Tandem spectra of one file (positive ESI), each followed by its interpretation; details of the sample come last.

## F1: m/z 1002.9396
958.875 100 C61H116NO6+
659.596 58 C43H79O4+
661.611 39 C43H81O4+
1002.942 37 C64H124NO6+ (precursor)
601.519 30
631.565 17 C41H75O4+
603.532 16 C39H71O4+
629.547 11
941.854 8
657.578 6
88.112 5
685.612 5
575.501 4
633.584 4
Call: Tentative composition C64H124NO6+. (p = 0.58). Elutes at 11.2 min.

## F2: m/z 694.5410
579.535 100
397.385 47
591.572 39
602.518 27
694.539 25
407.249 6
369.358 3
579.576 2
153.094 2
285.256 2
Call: Tentative composition C37H77NO8P+. This scan alone may not settle the call. Elutes at 11.3 min.

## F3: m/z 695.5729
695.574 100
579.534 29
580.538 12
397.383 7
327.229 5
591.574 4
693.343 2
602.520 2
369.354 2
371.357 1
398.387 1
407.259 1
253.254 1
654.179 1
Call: Tentative composition C47H76NaO2+. This scan alone may not settle the call. Elutes at 11.3 min.

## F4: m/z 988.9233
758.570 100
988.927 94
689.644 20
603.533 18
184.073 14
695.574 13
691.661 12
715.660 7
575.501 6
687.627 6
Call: Composition C63H122NO6+; not identified further. This scan alone may not settle the call. Elutes at 11.7 min.

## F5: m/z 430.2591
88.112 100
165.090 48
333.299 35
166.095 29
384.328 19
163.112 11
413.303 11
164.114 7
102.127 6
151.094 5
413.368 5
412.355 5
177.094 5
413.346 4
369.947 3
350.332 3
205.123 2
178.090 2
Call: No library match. Formula: undetermined. Fragments with one fitting formula: 102.127 C6H16N+, 88.112 C5H14N+. Elutes at 14.0 min.

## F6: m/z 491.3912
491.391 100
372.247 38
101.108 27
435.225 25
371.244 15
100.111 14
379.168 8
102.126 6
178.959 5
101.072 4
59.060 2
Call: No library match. Formula: undetermined. Fragments with one fitting formula: 101.108 C5H13N2+, 101.072 C4H9N2O+. Elutes at 15.2 min.

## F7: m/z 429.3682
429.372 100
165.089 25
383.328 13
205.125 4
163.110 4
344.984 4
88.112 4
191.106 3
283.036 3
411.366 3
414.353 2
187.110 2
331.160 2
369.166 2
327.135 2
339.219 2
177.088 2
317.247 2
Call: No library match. Formula: undetermined. Neutral losses: C2H6O to 383.328. Fragments with one fitting formula: 88.112 C5H14N+. Elutes at 15.4 min.

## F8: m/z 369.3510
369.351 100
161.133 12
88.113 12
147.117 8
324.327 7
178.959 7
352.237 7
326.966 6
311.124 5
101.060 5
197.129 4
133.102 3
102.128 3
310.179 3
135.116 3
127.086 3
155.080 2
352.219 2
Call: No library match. Formula: undetermined. Fragments with one fitting formula: 161.133 C12H17+, 147.117 C11H15+, 135.116 C10H15+, 133.102 C10H13+, 102.128 C6H16N+, 88.113 C5H14N+. Elutes at 15.6 min.

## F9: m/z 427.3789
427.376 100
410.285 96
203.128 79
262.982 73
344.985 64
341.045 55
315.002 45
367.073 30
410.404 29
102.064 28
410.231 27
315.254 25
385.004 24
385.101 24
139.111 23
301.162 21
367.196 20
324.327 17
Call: Tentative composition C26H51O4+. This spectrum alone may not be enough to confirm it. Elutes at 16.4 min.

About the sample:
Species: Mus musculus
Time: 10 months
Material: plasma
Treatment: maternal Mediterranean diet plus BPA
Study: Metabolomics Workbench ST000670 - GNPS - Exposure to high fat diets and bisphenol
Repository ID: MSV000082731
